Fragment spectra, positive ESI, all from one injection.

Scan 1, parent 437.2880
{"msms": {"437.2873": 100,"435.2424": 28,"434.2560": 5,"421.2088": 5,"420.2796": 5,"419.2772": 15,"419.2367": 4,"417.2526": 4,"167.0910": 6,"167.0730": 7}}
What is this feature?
Mass differences fit H2O to 419.2772. No confident formula. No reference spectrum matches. It comes off at 3.9 min.

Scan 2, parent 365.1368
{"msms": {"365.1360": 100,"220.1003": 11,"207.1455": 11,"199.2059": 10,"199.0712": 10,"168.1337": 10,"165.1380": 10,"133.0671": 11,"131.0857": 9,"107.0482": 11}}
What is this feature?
Best ion formula, uncertain: C20H22NaO5+. This ion alone may not settle the call. It comes off at 5.7 min.

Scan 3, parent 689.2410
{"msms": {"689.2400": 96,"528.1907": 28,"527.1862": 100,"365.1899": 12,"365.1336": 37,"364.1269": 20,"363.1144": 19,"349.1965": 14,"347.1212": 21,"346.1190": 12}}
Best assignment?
Best ion formula, uncertain: C32H42NaO15+. It comes off at 3.8 min.
Fragment ions: 364.1269 = C20H21NaO5+• | 365.1899 = C27H25O+ | 527.1862 = C26H32NaO10+ | 689.2400 = precursor

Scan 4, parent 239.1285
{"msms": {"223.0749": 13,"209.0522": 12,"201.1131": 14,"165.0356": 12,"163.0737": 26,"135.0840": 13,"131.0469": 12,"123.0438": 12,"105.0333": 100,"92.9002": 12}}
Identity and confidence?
The ion is C13H19O4+. A better scan would help confirm this. Much of the strong signal is not assigned to this ion. It comes off at 4.3 min.

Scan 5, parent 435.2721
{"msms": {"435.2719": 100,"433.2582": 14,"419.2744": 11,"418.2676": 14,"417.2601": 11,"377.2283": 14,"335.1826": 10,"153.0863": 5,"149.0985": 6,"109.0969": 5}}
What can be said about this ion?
Mass differences fit H2O to 417.2601. No confident formula. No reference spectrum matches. It comes off at 4.1 min.

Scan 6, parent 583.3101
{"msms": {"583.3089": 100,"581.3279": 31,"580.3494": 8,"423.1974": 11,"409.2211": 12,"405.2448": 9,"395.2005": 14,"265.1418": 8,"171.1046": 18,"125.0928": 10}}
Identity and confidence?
Best ion formula, uncertain: C28H48NaO11+. This ion alone may not settle the call. It comes off at 4.9 min.

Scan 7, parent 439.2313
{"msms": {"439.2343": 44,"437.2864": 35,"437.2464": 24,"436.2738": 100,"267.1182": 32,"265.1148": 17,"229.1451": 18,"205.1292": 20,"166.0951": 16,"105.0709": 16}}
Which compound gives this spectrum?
Low-mass fragments fit 105.0709 C8H9+. No confident formula. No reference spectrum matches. It comes off at 4.6 min.

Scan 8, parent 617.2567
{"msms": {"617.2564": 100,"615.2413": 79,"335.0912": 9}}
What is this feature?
Best ion formula, uncertain: C30H42NaO12+. It comes off at 3.8 min.

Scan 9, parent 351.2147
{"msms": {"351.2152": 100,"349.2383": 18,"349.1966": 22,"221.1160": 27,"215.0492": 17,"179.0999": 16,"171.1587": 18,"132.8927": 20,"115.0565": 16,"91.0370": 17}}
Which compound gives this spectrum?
Best ion formula, uncertain: C20H31O5+. A better scan would help confirm this. Much of the strong signal is not assigned to this ion. It comes off at 4.4 min.

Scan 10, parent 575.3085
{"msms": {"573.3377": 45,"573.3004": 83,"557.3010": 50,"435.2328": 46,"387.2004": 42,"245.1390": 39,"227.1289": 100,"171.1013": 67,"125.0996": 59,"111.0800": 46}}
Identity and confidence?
Best ion formula, uncertain: C28H47O12+. A better scan would help confirm this. It comes off at 4.8 min.

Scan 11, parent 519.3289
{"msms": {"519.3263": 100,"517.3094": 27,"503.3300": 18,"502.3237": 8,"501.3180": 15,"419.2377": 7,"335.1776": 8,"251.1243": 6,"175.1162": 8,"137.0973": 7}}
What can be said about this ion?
Best ion formula, uncertain: C28H48NaO7+. A better scan would help confirm this. It comes off at 4.7 min.

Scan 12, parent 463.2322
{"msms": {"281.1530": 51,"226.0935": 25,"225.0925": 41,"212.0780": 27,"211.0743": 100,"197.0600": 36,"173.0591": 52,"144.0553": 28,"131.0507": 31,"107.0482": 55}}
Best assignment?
C25H35O8+; most likely C25H34O8 as [M+H]+. No structure assigned. It comes off at 3.8 min.

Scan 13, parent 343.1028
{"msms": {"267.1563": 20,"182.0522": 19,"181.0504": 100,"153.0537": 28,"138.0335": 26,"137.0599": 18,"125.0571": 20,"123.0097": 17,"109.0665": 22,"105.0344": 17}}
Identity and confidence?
C15H19O9+; most likely C15H18O9 as [M+H]+. No structure assigned. Much of the strong signal is not assigned to this ion. It comes off at 3.5 min.

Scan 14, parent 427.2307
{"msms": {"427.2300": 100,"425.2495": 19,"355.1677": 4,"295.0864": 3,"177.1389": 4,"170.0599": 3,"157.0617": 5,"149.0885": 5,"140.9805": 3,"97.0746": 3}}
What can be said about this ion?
Best ion formula, uncertain: C20H36NaO8+. This ion alone may not settle the call. It comes off at 4.3 min.

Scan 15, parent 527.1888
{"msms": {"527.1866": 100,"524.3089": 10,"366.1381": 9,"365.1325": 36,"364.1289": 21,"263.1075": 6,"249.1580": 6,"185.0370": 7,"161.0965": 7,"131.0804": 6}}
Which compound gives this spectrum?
Best ion formula, uncertain: C26H32NaO10+. It comes off at 4.1 min.

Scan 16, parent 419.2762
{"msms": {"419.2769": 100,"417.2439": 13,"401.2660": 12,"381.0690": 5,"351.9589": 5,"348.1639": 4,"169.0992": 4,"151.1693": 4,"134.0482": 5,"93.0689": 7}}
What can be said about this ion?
Best ion formula, uncertain: C23H40NaO5+. It comes off at 5.3 min.

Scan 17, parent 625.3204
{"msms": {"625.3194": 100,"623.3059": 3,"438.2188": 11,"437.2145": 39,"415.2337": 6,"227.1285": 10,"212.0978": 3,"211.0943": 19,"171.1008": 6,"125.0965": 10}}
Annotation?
Best ion formula, uncertain: C30H50NaO12+. It comes off at 5.1 min.
Fragment ions: 125.0965 = C8H13O+ | 171.1008 = C9H15O3+ | 211.0943 = C9H16NaO4+ | 227.1285 = C12H19O4+ | 415.2337 = C21H35O8+ | 625.3194 = precursor

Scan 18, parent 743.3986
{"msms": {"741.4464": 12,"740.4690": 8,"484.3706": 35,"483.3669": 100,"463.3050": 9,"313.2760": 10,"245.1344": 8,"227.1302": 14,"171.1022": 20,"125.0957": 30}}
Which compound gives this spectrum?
Likely the lipid PI 25:1;O2 (C34H63O15P, [M+H]+). It comes off at 6.0 min.
Fragment ions: 125.0957 = C8H13O+ | 171.1022 = C9H15O3+ | 483.3669 = C28H51O6+

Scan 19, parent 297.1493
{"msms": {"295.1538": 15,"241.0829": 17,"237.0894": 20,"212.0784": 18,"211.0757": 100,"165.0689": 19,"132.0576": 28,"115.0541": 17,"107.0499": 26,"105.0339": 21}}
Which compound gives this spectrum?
Best ion formula, uncertain: C19H21O3+. It comes off at 3.7 min.
Fragment ions: 105.0339 = C7H5O+ | 107.0499 = C7H7O+ | 115.0541 = C9H7+ | 132.0576 = C9H8O+• | 165.0689 = C13H9+ | 211.0757 = C14H11O2+ (loss of C5H10O) | 237.0894 = C16H13O2+ (loss of C3H8O)

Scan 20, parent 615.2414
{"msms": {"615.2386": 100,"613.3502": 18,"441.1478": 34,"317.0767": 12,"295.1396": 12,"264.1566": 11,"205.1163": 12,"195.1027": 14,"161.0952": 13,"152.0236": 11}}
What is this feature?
Best ion formula, uncertain: C30H40NaO12+. A better scan would help confirm this. It comes off at 3.9 min.
Fragment ions: 152.0236 = C9H5NaO+• | 161.0952 = C11H13O+ | 195.1027 = C11H15O3+ | 295.1396 = C12H23O8+ | 317.0767 = C18H14NaO4+ | 615.2386 = precursor

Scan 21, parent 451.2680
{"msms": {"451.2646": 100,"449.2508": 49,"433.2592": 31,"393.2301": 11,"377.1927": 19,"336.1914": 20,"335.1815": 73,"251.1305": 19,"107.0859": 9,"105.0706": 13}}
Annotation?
Mass differences fit H2O to 433.2592. Low-mass fragments fit 107.0859 C8H11+, 105.0706 C8H9+. No confident formula. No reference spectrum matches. It comes off at 4.1 min.

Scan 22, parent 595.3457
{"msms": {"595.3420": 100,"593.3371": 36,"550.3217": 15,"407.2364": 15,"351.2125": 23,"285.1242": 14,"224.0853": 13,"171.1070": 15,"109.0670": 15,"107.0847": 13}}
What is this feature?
Mass differences fit CH3NO to 550.3217. Low-mass fragments fit 107.0847 C8H11+. No confident formula. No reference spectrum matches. It comes off at 5.0 min.

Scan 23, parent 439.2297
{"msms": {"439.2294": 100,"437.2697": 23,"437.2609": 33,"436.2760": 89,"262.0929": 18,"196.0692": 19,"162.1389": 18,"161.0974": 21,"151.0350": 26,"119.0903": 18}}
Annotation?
Best ion formula, uncertain: C21H36NaO8+. It comes off at 4.5 min.

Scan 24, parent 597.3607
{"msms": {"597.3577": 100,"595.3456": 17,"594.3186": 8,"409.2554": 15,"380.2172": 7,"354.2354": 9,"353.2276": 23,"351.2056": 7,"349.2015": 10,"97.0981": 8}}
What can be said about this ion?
No confident formula. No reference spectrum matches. It comes off at 4.7 min.

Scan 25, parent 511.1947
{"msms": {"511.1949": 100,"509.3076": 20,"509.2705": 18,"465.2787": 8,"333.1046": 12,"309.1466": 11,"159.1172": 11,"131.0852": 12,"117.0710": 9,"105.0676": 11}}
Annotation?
Best ion formula, uncertain: C26H32NaO9+. A better scan would help confirm this. It comes off at 4.1 min.

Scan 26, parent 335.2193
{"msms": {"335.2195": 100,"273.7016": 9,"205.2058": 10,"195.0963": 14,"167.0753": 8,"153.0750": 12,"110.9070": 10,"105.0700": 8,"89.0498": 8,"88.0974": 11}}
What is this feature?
Best ion formula, uncertain: C18H32NaO4+. A better scan would help confirm this. It comes off at 4.6 min.

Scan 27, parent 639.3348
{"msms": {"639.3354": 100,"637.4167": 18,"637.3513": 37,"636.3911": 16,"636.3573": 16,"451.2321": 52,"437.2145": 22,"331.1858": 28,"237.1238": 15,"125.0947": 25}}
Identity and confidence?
Best ion formula, uncertain: C31H52NaO12+. This ion alone may not settle the call. It comes off at 5.3 min.

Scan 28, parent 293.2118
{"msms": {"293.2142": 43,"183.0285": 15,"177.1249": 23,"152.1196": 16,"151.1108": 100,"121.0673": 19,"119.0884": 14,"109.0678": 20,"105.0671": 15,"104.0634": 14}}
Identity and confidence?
Best ion formula, uncertain: C18H29O3+. Much of the strong signal is not assigned to this ion. It comes off at 5.5 min.

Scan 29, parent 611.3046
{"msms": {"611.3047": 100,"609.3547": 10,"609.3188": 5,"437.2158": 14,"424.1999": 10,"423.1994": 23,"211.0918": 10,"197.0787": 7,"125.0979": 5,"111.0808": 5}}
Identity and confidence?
Best ion formula, uncertain: C29H48NaO12+. It comes off at 4.9 min.
Fragment ions: 111.0808 = C7H11O+ | 197.0787 = C8H14NaO4+ | 611.3047 = precursor

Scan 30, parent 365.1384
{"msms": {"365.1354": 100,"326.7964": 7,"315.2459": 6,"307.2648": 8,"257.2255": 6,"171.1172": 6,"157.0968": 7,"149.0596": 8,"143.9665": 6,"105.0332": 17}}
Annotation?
Best ion formula, uncertain: C22H21O5+. It comes off at 5.7 min.

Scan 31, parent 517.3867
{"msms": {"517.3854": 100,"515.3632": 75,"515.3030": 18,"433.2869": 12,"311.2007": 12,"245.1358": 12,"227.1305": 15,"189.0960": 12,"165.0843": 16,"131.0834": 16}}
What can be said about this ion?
No confident formula. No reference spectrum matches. It comes off at 5.8 min.

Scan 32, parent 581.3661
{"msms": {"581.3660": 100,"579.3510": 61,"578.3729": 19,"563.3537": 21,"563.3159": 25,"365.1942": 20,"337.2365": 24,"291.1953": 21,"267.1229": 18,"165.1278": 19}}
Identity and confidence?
Mass differences fit H2O to 563.3537. Low-mass fragments fit 165.1278 C11H17O+. No confident formula. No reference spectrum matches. It comes off at 5.5 min.

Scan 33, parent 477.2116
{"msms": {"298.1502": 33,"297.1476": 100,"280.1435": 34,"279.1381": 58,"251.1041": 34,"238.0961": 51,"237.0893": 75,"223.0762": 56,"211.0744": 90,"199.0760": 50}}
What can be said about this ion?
Best ion formula, uncertain: C25H33O9+. It comes off at 3.6 min.
Fragment ions: 199.0760 = C13H11O2+ | 211.0744 = C14H11O2+ | 223.0762 = C15H11O2+ | 237.0893 = C16H13O2+ | 279.1381 = C19H19O2+ | 297.1476 = C19H21O3+
Structure candidates for C25H32O9 [M+H]+, most likely first: OCC1OC(OC2CCc3ccc(O)c(c3)-c3cc(ccc3O)CCC(O)C2)C(O)C(O)C1O, p=0.10 | none of these, p=0.90

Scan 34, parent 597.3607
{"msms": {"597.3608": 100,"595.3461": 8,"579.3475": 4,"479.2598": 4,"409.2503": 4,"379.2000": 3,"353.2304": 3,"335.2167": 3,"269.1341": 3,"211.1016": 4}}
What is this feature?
Mass differences fit H2O to 579.3475. No confident formula. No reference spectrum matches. It comes off at 4.8 min.

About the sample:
Organism listed for the study: Homo sapiens
Instrument: maXis
Preparation in this study: Swabs of laptop surface extracted and analysed by LC-MS/MS on a Bruker maXis instrument.
Study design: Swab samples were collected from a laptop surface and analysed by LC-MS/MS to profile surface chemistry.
Material: laptop surface swab
Setting: laptop surface
Data set: laptop v3
